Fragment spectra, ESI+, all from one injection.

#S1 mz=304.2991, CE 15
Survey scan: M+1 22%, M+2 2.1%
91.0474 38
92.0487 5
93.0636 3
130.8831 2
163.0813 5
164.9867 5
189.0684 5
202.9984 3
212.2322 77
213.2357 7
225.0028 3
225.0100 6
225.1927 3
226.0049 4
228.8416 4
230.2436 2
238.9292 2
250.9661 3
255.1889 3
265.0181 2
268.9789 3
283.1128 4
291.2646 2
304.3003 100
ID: The ion is C21H38N+. This scan alone may not settle the call. Much of the strong signal is not assigned to this ion. Retention time: 36 s.

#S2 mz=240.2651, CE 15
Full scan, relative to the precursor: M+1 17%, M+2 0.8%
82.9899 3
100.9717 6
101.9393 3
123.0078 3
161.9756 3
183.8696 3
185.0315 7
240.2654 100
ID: The ion is C16H34N+. Possibly formed in the source. Retention time: 36 s.

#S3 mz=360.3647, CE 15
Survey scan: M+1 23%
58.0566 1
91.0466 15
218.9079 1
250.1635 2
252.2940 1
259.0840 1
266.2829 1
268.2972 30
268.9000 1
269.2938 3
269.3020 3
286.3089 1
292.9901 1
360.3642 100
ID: [M]+ of C25H46N; probably Cetalkonium, CCCCCCCCCCCCCCCC[N+](C)(C)Cc1ccccc1 or a near isomer. This scan alone may not settle the call. Retention time: 37 s.
Peak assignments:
  m/z 268.2972 C18H38N+ (loss of C7H8)
  m/z 360.3642 precursor
Possible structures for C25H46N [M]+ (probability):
  Cetalkonium, CCCCCCCCCCCCCCCC[N+](C)(C)Cc1ccccc1 (0.89)
  none of these (0.11)

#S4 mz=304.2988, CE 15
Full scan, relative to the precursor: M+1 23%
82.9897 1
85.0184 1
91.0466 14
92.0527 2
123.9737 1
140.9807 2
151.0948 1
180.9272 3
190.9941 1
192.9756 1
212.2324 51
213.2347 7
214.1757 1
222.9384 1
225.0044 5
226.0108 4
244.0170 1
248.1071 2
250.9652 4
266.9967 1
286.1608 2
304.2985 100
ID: The ion is C21H38N+. This scan alone may not settle the call. Retention time: 37 s.

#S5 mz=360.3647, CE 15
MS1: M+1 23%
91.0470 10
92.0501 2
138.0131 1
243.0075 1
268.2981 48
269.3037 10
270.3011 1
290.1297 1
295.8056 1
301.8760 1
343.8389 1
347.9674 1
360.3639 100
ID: [M]+ of C25H46N; a weak lead is Cetalkonium, CCCCCCCCCCCCCCCC[N+](C)(C)Cc1ccccc1 or something close to it. Retention time: 38 s.
Peak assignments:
  m/z 268.2981 C18H38N+ (loss of C7H8)
  m/z 360.3639 precursor
Possible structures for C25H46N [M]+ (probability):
  Cetalkonium, CCCCCCCCCCCCCCCC[N+](C)(C)Cc1ccccc1 (0.66)
  none of these (0.34)

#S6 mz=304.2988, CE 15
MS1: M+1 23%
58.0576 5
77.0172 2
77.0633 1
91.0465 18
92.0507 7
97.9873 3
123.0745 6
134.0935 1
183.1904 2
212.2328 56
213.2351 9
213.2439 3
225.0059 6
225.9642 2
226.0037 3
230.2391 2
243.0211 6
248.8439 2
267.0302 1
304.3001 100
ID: The ion is C21H38N+. This scan alone may not settle the call. Retention time: 38 s.

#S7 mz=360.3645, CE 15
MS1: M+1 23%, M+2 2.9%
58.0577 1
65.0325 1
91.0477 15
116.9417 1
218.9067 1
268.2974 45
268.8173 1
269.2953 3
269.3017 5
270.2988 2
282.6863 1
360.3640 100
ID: [M]+ of C25H46N; probably Cetalkonium, CCCCCCCCCCCCCCCC[N+](C)(C)Cc1ccccc1 or a near isomer. This scan alone may not settle the call. Retention time: 40 s.
Peak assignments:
  m/z 268.2974 C18H38N+ (loss of C7H8)
  m/z 360.3640 precursor
Possible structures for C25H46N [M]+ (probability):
  Cetalkonium, CCCCCCCCCCCCCCCC[N+](C)(C)Cc1ccccc1 (0.87)
  none of these (0.13)

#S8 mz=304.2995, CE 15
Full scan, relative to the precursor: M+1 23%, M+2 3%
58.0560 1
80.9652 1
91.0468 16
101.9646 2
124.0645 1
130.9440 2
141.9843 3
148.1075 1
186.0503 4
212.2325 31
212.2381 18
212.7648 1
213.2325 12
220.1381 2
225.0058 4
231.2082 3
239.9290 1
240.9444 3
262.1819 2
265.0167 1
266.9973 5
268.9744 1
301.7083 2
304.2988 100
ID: Best ion formula, uncertain: C21H38N+. Retention time: 41 s.

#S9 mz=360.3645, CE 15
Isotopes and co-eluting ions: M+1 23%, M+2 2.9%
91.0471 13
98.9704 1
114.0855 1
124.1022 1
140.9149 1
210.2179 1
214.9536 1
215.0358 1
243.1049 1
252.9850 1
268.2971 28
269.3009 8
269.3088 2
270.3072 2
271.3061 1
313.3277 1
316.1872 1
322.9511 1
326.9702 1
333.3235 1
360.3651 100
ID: [M]+ of C25H46N; probably Cetalkonium, CCCCCCCCCCCCCCCC[N+](C)(C)Cc1ccccc1 or a near isomer. This scan alone may not settle the call. Retention time: 41 s.
Peak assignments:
  m/z 268.2971 C18H38N+ (loss of C7H8)
  m/z 360.3651 precursor
Possible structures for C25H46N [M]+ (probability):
  Cetalkonium, CCCCCCCCCCCCCCCC[N+](C)(C)Cc1ccccc1 (0.87)
  none of these (0.13)

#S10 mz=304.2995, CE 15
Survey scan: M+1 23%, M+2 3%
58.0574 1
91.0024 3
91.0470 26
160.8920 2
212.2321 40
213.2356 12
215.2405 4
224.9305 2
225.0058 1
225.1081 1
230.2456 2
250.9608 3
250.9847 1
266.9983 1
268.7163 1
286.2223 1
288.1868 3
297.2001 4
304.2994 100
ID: The ion is C21H38N+. This scan alone may not settle the call. Retention time: 41 s.

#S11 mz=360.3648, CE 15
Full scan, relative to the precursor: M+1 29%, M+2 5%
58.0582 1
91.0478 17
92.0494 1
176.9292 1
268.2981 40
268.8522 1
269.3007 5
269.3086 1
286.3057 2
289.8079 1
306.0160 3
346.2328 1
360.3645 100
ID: [M]+ of C25H46N; probably Cetalkonium, CCCCCCCCCCCCCCCC[N+](C)(C)Cc1ccccc1 or a near isomer. This scan alone may not settle the call. Retention time: 42 s.
Peak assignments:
  m/z 268.2981 C18H38N+ (loss of C7H8)
  m/z 360.3645 precursor
Possible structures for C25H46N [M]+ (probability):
  Cetalkonium, CCCCCCCCCCCCCCCC[N+](C)(C)Cc1ccccc1 (0.89)
  none of these (0.11)

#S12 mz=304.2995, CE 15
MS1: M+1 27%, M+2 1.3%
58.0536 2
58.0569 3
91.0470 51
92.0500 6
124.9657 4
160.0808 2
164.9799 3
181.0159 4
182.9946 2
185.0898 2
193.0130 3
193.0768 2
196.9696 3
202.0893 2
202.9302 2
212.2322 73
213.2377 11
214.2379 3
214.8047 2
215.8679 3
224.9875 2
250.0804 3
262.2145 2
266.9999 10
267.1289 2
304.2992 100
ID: The ion is C21H38N+. Much of the strong signal is not assigned to this ion. Retention time: 42 s.

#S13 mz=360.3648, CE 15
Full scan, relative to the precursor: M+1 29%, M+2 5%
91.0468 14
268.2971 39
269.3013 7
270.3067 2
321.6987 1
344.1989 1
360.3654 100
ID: [M]+ of C25H46N; probably Cetalkonium, CCCCCCCCCCCCCCCC[N+](C)(C)Cc1ccccc1 or a near isomer. This scan alone may not settle the call. Retention time: 43 s.
Peak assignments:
  m/z 268.2971 C18H38N+ (loss of C7H8)
Possible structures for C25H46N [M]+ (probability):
  Cetalkonium, CCCCCCCCCCCCCCCC[N+](C)(C)Cc1ccccc1 (0.89)
  none of these (0.11)

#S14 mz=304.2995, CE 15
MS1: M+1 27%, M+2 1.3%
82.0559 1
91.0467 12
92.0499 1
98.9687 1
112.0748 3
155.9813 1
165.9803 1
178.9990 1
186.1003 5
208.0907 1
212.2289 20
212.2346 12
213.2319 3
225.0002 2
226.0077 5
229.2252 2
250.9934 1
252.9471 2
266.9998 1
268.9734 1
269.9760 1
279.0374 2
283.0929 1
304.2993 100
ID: The ion is C21H38N+. This scan alone may not settle the call. Retention time: 43 s.

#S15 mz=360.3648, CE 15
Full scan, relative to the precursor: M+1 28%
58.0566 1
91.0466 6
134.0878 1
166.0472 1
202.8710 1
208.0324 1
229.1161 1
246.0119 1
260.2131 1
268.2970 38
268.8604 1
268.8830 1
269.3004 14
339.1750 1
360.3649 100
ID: [M]+ of C25H46N; probably Cetalkonium, CCCCCCCCCCCCCCCC[N+](C)(C)Cc1ccccc1 or a near isomer. This scan alone may not settle the call. Retention time: 44 s.
Peak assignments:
  m/z 268.2970 C18H38N+ (loss of C7H8)
  m/z 360.3649 precursor
Possible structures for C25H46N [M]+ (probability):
  Cetalkonium, CCCCCCCCCCCCCCCC[N+](C)(C)Cc1ccccc1 (0.88)
  none of these (0.12)

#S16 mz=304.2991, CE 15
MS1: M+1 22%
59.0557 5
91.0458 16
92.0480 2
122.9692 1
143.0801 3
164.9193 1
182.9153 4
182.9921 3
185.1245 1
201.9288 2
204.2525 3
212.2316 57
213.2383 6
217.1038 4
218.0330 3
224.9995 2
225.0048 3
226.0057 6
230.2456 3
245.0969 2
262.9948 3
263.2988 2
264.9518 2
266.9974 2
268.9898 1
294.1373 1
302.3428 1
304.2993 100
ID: The ion is C21H38N+. This scan alone may not settle the call. Retention time: 44 s.

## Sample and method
Instrument: Waters SYNAPT G2-S
